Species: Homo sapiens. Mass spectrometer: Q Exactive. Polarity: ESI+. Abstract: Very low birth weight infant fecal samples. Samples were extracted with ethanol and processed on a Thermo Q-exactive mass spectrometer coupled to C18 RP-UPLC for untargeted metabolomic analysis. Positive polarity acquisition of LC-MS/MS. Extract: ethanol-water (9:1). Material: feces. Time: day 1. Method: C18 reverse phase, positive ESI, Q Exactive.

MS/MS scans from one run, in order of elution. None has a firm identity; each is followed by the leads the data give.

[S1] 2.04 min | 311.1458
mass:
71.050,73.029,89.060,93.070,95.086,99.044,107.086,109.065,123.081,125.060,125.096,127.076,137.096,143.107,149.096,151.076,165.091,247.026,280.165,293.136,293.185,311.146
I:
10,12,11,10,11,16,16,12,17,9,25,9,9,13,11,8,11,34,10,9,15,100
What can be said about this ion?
C14H24NaO6+; most likely C14H24O6 as [M+Na]+. No structure assigned. This scan alone may not settle the call. Estimated probability 0.86.
Peak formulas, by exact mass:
  m/z 71.050 C4H7O+
  m/z 73.029 C3H5O2+
  m/z 89.060 C4H9O2+
  m/z 93.070 C7H9+
  m/z 95.086 C7H11+
  m/z 99.044 C5H7O2+
  m/z 107.086 C8H11+
  m/z 109.065 C7H9O+
  m/z 123.081 C8H11O+
  m/z 125.060 C7H9O2+
  m/z 125.096 C8H13O+
  m/z 127.076 C7H11O2+
  m/z 137.096 C9H13O+
  m/z 143.107 C8H15O2+
  m/z 149.096 C10H13O+
  m/z 151.076 C9H11O2+
  m/z 165.091 C10H13O2+
  m/z 293.136 C14H22NaO5+ (loss of H2O)
  m/z 311.146 C14H24NaO6+ precursor
Candidates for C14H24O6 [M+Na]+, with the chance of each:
  3,10-dihydroxy-4,9-dimethyldodec-6-enedioic acid, CC(CC=CCC(C)C(O)CC(=O)O)C(O)CC(=O)O: 22%
  other: 78%

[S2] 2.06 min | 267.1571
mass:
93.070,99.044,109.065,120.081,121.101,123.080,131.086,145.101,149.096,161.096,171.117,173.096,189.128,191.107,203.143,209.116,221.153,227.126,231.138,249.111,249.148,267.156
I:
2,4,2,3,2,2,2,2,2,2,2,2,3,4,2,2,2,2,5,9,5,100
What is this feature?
Fragments with one fitting formula: 121.101 C9H13+, 120.081 C8H10N+. Possible markers: 120.081 (phenylalanine immonium). No confident formula. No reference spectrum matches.

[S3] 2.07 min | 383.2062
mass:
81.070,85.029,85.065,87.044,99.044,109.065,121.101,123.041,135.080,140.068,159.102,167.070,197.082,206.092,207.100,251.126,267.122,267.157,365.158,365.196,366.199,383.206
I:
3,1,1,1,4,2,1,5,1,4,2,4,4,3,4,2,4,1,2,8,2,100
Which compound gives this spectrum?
Ion formula probably C18H32NaO7+. This scan alone may not settle the call. Estimated probability 0.64.
Peak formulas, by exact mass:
  m/z 81.070 C6H9+
  m/z 85.029 C4H5O2+
  m/z 85.065 C5H9O+
  m/z 87.044 C4H7O2+
  m/z 99.044 C5H7O2+
  m/z 109.065 C7H9O+
  m/z 121.101 C9H13+
  m/z 123.041 C5H8NaO2+
  m/z 135.080 C9H11O+
  m/z 159.102 C8H15O3+
  m/z 167.070 C9H11O3+
  m/z 197.082 C10H13O4+
  m/z 207.100 C10H16NaO3+
  m/z 251.126 C12H20NaO4+
  m/z 267.157 C13H24NaO4+
  m/z 383.206 C18H32NaO7+ precursor

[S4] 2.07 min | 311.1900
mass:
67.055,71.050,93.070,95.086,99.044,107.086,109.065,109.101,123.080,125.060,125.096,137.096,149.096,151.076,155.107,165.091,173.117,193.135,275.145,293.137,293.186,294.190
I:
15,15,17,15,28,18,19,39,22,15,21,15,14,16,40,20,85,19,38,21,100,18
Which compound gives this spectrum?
Fragments with one fitting formula: 149.096 C10H13O+, 137.096 C9H13O+, 125.096 C8H13O+, 109.101 C8H13+, 109.065 C7H9O+, 107.086 C8H11+, 99.044 C5H7O2+, 95.086 C7H11+, 93.070 C7H9+, 71.050 C4H7O+, 67.055 C5H7+. No confident formula. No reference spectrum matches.

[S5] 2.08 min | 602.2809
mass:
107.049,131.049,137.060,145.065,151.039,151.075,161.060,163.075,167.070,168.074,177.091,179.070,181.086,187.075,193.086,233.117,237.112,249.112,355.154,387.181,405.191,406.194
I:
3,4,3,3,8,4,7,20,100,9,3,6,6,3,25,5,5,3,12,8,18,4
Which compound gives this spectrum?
Tentatively COc1cc(CC(CO)C(COC2OC(CO)C(O)C(O)C2O)Cc2cc(OC)c(O)c(OC)c2)cc(OC)c1O or a related isomer (C28H40O13, [M+NH4]+). Estimated probability 0.51.
Peak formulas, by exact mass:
  m/z 151.039 C8H7O3+
  m/z 161.060 C10H9O2+
  m/z 163.075 C10H11O2+
  m/z 167.070 C9H11O3+
  m/z 179.070 C10H11O3+
  m/z 181.086 C10H13O3+
  m/z 193.086 C11H13O3+
  m/z 233.117 C14H17O3+
  m/z 237.112 C13H17O4+
  m/z 405.191 C22H29O7+
Candidates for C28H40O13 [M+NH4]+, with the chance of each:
  COc1cc(CC(CO)C(COC2OC(CO)C(O)C(O)C2O)Cc2cc(OC)c(O)c(OC)c2)cc(OC)c1O: 23%
  COCC(Cc1cc(OC)c(O)c(OC)c1)C(COC1OC(CO)C(O)C(O)C1O)Cc1cc(O)c(O)c(OC)c1: 4%
  COc1cc(CC(CO)C(CO)Cc2cc(OC)c(OC3OC(CO)C(O)C(O)C3O)c(OC)c2)cc(OC)c1O: 3%
  other: 70%

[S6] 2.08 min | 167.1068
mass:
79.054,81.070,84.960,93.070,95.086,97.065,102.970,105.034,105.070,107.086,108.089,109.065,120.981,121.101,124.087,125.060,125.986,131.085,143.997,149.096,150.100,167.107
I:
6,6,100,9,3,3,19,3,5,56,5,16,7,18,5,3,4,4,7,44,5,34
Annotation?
Ion formula C10H15O2+; adduct and structure open. Estimated probability 1.00.
Peak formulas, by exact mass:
  m/z 79.054 C6H7+ (loss of C4H8O2)
  m/z 81.070 C6H9+ (loss of C4H6O2)
  m/z 93.070 C7H9+ (loss of C3H6O2)
  m/z 105.070 C8H9+ (loss of C2H6O2)
  m/z 107.086 C8H11+ (loss of C2H4O2)
  m/z 109.065 C7H9O+ (loss of C3H6O)
  m/z 121.101 C9H13+ (loss of CH2O2)
  m/z 149.096 C10H13O+ (loss of H2O)
  m/z 167.107 C10H15O2+ precursor

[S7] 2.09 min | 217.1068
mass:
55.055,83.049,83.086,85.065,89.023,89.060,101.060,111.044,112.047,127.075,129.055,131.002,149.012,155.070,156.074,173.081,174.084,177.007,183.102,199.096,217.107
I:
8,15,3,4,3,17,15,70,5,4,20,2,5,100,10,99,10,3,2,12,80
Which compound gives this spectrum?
[M+H]+ of C10H16O5; best candidate, uncertain: Lactone G (AA-DEG), O=C1CCCCC(=O)OCCOCCO1. Estimated probability 0.62.
Peak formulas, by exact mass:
  m/z 55.055 C4H7+
  m/z 83.049 C5H7O+
  m/z 89.060 C4H9O2+
  m/z 101.060 C5H9O2+
  m/z 111.044 C6H7O2+
  m/z 127.075 C7H11O2+ (loss of C3H6O3)
  m/z 129.055 C6H9O3+ (loss of C4H8O2)
  m/z 155.070 C8H11O3+ (loss of C2H6O2)
  m/z 173.081 C8H13O4+ (loss of C2H4O)
  m/z 199.096 C10H15O4+ (loss of H2O)
  m/z 217.107 C10H17O5+ precursor
Candidates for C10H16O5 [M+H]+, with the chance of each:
  Lactone G (AA-DEG), O=C1CCCCC(=O)OCCOCCO1: 62%
  other: 38%

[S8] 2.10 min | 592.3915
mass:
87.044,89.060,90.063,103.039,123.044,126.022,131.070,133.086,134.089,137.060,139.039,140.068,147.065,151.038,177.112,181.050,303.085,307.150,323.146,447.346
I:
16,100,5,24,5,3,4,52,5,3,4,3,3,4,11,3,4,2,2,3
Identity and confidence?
C26H58NO13+; most likely C26H54O13 as [M+NH4]+. No structure assigned. Estimated probability 0.79.
Peak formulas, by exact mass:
  m/z 87.044 C4H7O2+
  m/z 89.060 C4H9O2+
  m/z 103.039 C4H7O3+
  m/z 123.044 C7H7O2+
  m/z 133.086 C6H13O3+
  m/z 139.039 C7H7O3+
  m/z 151.038 C8H7O3+
  m/z 177.112 C8H17O4+
Candidates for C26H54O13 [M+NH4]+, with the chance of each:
  CCOCCOCCOCCOCCOCCOCCOCCOCCOCCOCCOCCOCCO: 16%
  OCCOCCOCCOCCOCCOCCCCOCCOCCOCCOCCOCCOCCO: 9%
  other: 75%

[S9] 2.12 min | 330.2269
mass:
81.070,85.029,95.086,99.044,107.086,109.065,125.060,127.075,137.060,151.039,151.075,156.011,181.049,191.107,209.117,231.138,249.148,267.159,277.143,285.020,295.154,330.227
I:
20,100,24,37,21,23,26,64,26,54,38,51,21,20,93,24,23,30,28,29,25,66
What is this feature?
Ion formula probably C17H32NO5+. This scan alone may not settle the call. Estimated probability 0.69.
Peak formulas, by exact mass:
  m/z 81.070 C6H9+
  m/z 85.029 C4H5O2+
  m/z 95.086 C7H11+
  m/z 99.044 C5H7O2+
  m/z 107.086 C8H11+
  m/z 109.065 C7H9O+
  m/z 125.060 C7H9O2+
  m/z 127.075 C7H11O2+
  m/z 137.060 C8H9O2+
  m/z 151.039 C8H7O3+
  m/z 151.075 C9H11O2+
  m/z 181.049 C9H9O4+
  m/z 231.138 C15H19O2+ (loss of C2H13NO3)
  m/z 249.148 C15H21O3+ (loss of C2H11NO2)
  m/z 267.159 C15H23O4+ (loss of C2H9NO)
  m/z 330.227 C17H32NO5+ precursor

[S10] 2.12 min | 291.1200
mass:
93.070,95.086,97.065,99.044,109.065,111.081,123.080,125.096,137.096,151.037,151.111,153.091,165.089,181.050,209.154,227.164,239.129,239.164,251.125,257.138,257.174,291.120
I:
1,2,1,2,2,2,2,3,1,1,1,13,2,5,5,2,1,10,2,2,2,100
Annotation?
C14H20NaO5+; most likely C14H20O5 as [M+Na]+. No structure assigned. Estimated probability 0.82.
Peak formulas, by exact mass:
  m/z 93.070 C7H9+
  m/z 95.086 C7H11+
  m/z 97.065 C6H9O+
  m/z 99.044 C5H7O2+
  m/z 109.065 C7H9O+
  m/z 111.081 C7H11O+
  m/z 123.080 C8H11O+
  m/z 125.096 C8H13O+
  m/z 137.096 C9H13O+
  m/z 151.037 C6H8NaO3+
  m/z 151.111 C10H15O+
  m/z 153.091 C9H13O2+
  m/z 165.089 C8H14NaO2+
  m/z 181.050 C9H9O4+
  m/z 239.129 C13H19O4+ (loss of CHNaO)
  m/z 291.120 C14H20NaO5+ precursor

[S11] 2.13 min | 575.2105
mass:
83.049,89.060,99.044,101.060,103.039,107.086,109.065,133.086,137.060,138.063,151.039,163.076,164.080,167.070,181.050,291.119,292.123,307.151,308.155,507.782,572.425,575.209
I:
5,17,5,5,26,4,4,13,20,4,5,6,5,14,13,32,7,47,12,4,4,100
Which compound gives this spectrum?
[M+Na]+ of C27H36O12; probably Lyoniside, COc1cc(C2c3c(cc(OC)c(O)c3OC)CC(CO)C2COC2OCC(O)C(O)C2O)cc(OC)c1O or a near isomer. Estimated probability 0.76.
Peak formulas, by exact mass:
  m/z 83.049 C5H7O+
  m/z 89.060 C4H9O2+
  m/z 99.044 C5H7O2+
  m/z 101.060 C5H9O2+
  m/z 103.039 C4H7O3+
  m/z 107.086 C8H11+
  m/z 109.065 C7H9O+
  m/z 133.086 C6H13O3+
  m/z 137.060 C8H9O2+
  m/z 151.039 C8H7O3+
  m/z 163.076 C10H11O2+
  m/z 167.070 C9H11O3+
  m/z 181.050 C9H9O4+
  m/z 307.151 C15H24NaO5+
  m/z 575.209 C27H36NaO12+ precursor
Candidates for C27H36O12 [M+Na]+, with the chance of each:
  Lyoniside, COc1cc(C2c3c(cc(OC)c(O)c3OC)CC(CO)C2COC2OCC(O)C(O)C2O)cc(OC)c1O: 34%
  other: 66%

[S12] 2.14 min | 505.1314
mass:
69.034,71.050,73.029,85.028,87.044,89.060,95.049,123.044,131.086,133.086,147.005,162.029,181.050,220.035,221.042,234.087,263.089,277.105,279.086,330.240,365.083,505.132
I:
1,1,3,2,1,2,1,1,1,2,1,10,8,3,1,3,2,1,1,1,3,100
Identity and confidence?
Tentatively 4-Hydroxy-2-methoxyphenol 1-O-(6-O-syringoyl)glucoside, COc1cc(O)ccc1OC1OC(COC(=O)c2cc(OC)c(O)c(OC)c2)C(O)C(O)C1O or a related isomer (C22H26O12, [M+Na]+). Class: Tannins. Estimated probability 0.52.
Peak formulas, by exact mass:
  m/z 69.034 C4H5O+
  m/z 71.050 C4H7O+
  m/z 73.029 C3H5O2+
  m/z 85.028 C4H5O2+
  m/z 87.044 C4H7O2+
  m/z 89.060 C4H9O2+
  m/z 95.049 C6H7O+
  m/z 123.044 C7H7O2+
  m/z 131.086 C10H11+
  m/z 133.086 C6H13O3+
  m/z 147.005 C6H4NaO3+
  m/z 162.029 C7H7NaO3+•
  m/z 181.050 C9H9O4+
  m/z 220.035 C9H9NaO5+•
  m/z 221.042 C9H10NaO5+
  m/z 234.087 C11H15NaO4+•
  m/z 263.089 C12H16NaO5+
  m/z 277.105 C13H18NaO5+
  m/z 279.086 C14H15O6+
  m/z 365.083 C15H18NaO9+
  m/z 505.132 C22H26NaO12+ precursor
Candidates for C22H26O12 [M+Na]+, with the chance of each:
  4-Hydroxy-2-methoxyphenol 1-O-(6-O-syringoyl)glucoside, COc1cc(O)ccc1OC1OC(COC(=O)c2cc(OC)c(O)c(OC)c2)C(O)C(O)C1O: 34%
  COc1cc(OC2OC(COC(=O)c3cc(OC)c(O)c(OC)c3)C(O)C(O)C2O)ccc1O: 20%
  other: 46%

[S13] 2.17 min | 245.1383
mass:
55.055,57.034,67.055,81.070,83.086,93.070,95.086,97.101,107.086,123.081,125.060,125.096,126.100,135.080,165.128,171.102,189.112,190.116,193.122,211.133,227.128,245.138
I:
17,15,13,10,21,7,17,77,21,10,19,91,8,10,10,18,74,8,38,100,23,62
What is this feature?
Ion formula C12H21O5+; adduct and structure open. Estimated probability 1.00.
Peak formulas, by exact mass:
  m/z 55.055 C4H7+
  m/z 57.034 C3H5O+
  m/z 67.055 C5H7+
  m/z 81.070 C6H9+
  m/z 83.086 C6H11+
  m/z 93.070 C7H9+
  m/z 95.086 C7H11+
  m/z 97.101 C7H13+
  m/z 107.086 C8H11+
  m/z 123.081 C8H11O+
  m/z 125.060 C7H9O2+
  m/z 125.096 C8H13O+
  m/z 135.080 C9H11O+
  m/z 165.128 C11H17O+ (loss of CH4O4)
  m/z 171.102 C9H15O3+ (loss of C3H6O2)
  m/z 189.112 C9H17O4+ (loss of C3H4O)
  m/z 227.128 C12H19O4+ (loss of H2O)
  m/z 245.138 C12H21O5+ precursor

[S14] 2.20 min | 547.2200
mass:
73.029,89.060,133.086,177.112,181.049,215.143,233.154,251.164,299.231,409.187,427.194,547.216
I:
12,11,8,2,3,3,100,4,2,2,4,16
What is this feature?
Fragments with one fitting formula: 133.086 C6H13O3+, 89.060 C4H9O2+, 73.029 C3H5O2+. Candidate ion formulas, none certain: C28H35O11+, score 0.28; C25H39O11S+, score 0.09. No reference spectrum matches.

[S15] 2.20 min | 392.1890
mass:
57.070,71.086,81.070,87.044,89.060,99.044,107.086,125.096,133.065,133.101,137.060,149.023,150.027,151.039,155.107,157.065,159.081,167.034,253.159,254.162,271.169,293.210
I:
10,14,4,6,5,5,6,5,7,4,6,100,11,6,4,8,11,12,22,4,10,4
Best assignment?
Ion formula C21H30NO4S+; adduct and structure open. This scan alone may not settle the call. Estimated probability 0.94.
Peak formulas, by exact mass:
  m/z 57.070 C4H9+
  m/z 71.086 C5H11+
  m/z 81.070 C6H9+
  m/z 87.044 C4H7O2+
  m/z 99.044 C5H7O2+
  m/z 107.086 C8H11+
  m/z 125.096 C8H13O+
  m/z 133.065 C9H9O+
  m/z 137.060 C8H9O2+
  m/z 149.023 C8H5O3+
  m/z 151.039 C8H7O3+
  m/z 157.065 C11H9O+
  m/z 159.081 C11H11O+
  m/z 167.034 C8H7O4+
  m/z 253.159 C18H21O+
  m/z 271.169 C18H23O2+

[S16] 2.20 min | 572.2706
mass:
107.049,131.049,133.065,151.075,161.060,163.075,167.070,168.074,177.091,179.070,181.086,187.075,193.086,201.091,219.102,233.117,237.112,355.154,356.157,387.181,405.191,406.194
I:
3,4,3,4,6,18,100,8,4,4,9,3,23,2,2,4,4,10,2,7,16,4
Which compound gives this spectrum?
Tentatively Ssioriside, COc1cc(CC(CO)C(COC2OCC(O)C(O)C2O)Cc2cc(OC)c(O)c(OC)c2)cc(OC)c1O or a related isomer (C27H38O12, [M+NH4]+). Estimated probability 0.69.
Peak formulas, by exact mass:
  m/z 151.075 C9H11O2+
  m/z 161.060 C10H9O2+
  m/z 163.075 C10H11O2+
  m/z 167.070 C9H11O3+
  m/z 179.070 C10H11O3+
  m/z 181.086 C10H13O3+
  m/z 193.086 C11H13O3+
  m/z 233.117 C14H17O3+
  m/z 405.191 C22H29O7+
Candidates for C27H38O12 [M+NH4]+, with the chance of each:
  Ssioriside, COc1cc(CC(CO)C(COC2OCC(O)C(O)C2O)Cc2cc(OC)c(O)c(OC)c2)cc(OC)c1O: 69%
  other: 31%

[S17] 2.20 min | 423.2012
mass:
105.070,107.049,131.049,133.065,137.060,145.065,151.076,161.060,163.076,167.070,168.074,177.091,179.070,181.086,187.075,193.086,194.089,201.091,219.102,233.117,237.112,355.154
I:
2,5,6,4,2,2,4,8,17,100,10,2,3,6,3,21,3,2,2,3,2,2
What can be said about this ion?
[M+H]+ of C22H30O8; best candidate, uncertain: 5,5'-Dimethoxysecoisolariciresinol, COc1cc(CC(CO)C(CO)Cc2cc(OC)c(O)c(OC)c2)cc(OC)c1O. Estimated probability 0.56.
Peak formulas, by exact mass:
  m/z 107.049 C7H7O+
  m/z 131.049 C9H7O+
  m/z 161.060 C10H9O2+
  m/z 163.076 C10H11O2+
  m/z 167.070 C9H11O3+
  m/z 181.086 C10H13O3+
  m/z 193.086 C11H13O3+
Candidates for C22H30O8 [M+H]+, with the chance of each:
  5,5'-Dimethoxysecoisolariciresinol, COc1cc(CC(CO)C(CO)Cc2cc(OC)c(O)c(OC)c2)cc(OC)c1O: 56%
  COc1cc(CC(O)C(O)CC(O)CCc2cc(OC)c(O)c(OC)c2)ccc1O: 4%
  other: 40%

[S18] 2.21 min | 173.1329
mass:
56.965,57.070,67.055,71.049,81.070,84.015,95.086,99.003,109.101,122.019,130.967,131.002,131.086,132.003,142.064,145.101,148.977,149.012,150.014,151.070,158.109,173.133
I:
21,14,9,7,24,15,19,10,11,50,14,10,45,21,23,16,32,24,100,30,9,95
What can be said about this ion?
Ion formula probably C13H17+. Much of the strong signal is not assigned to this ion.

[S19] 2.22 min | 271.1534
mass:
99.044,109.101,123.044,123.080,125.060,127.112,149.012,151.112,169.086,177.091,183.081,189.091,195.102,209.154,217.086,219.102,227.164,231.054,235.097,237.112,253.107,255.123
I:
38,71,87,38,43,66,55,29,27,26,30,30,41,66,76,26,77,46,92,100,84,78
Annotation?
Ion formula probably C14H23O5+. This ion alone may not settle the call. Estimated probability 0.82.
Peak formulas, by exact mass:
  m/z 99.044 C5H7O2+
  m/z 109.101 C8H13+
  m/z 123.044 C7H7O2+
  m/z 123.080 C8H11O+
  m/z 125.060 C7H9O2+
  m/z 127.112 C8H15O+
  m/z 151.112 C10H15O+
  m/z 169.086 C9H13O3+
  m/z 177.091 C11H13O2+ (loss of C3H10O3)
  m/z 183.081 C13H11O+ (loss of CH12O4)
  m/z 189.091 C12H13O2+ (loss of C2H10O3)
  m/z 195.102 C11H15O3+ (loss of C3H8O2)
  m/z 209.154 C13H21O2+ (loss of CH2O3)
  m/z 219.102 C13H15O3+ (loss of CH8O2)
  m/z 227.164 C13H23O3+ (loss of CO2)
  m/z 237.112 C13H17O4+ (loss of CH6O)
  m/z 255.123 C13H19O5+ (loss of CH4)

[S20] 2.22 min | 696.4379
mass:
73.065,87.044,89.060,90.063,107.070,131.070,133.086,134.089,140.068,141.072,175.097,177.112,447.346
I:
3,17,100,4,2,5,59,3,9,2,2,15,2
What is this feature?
[M+NH4]+ of C30H62O16, probably HO-PEG15-OH, OCCOCCOCCOCCOCCOCCOCCOCCOCCOCCOCCOCCOCCOCCOCCO. Estimated probability 0.89.
Peak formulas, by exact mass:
  m/z 87.044 C4H7O2+
  m/z 89.060 C4H9O2+
  m/z 131.070 C6H11O3+
  m/z 133.086 C6H13O3+
  m/z 177.112 C8H17O4+
Candidates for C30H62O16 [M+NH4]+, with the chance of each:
  HO-PEG15-OH, OCCOCCOCCOCCOCCOCCOCCOCCOCCOCCOCCOCCOCCOCCOCCO: 89%
  other: 11%

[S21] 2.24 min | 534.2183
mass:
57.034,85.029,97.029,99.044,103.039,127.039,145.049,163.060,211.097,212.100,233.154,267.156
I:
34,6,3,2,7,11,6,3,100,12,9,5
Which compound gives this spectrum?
C23H36NO13+; most likely C23H32O13 as [M+NH4]+. No structure assigned. Estimated probability 0.89.
Peak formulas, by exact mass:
  m/z 57.034 C3H5O+
  m/z 85.029 C4H5O2+
  m/z 103.039 C4H7O3+
  m/z 127.039 C6H7O3+
  m/z 145.049 C6H9O4+
  m/z 211.097 C11H15O4+
  m/z 233.154 C15H21O2+

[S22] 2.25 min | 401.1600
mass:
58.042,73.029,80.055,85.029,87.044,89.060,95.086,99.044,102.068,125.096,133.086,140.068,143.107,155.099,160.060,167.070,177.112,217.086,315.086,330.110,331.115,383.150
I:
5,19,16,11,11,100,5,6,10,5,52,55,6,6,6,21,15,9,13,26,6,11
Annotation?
C22H25O7+; most likely C22H24O7 as [M+H]+. No structure assigned. Estimated probability 0.72.
Peak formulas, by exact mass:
  m/z 73.029 C3H5O2+
  m/z 85.029 C4H5O2+
  m/z 87.044 C4H7O2+
  m/z 89.060 C4H9O2+
  m/z 95.086 C7H11+
  m/z 99.044 C5H7O2+
  m/z 125.096 C8H13O+
  m/z 133.086 C6H13O3+
  m/z 143.107 C8H15O2+
  m/z 167.070 C9H11O3+
  m/z 177.112 C8H17O4+
  m/z 217.086 C13H13O3+
  m/z 315.086 C17H15O6+ (loss of C5H10O)
  m/z 330.110 C18H18O6+•
  m/z 383.150 C22H23O6+ (loss of H2O)
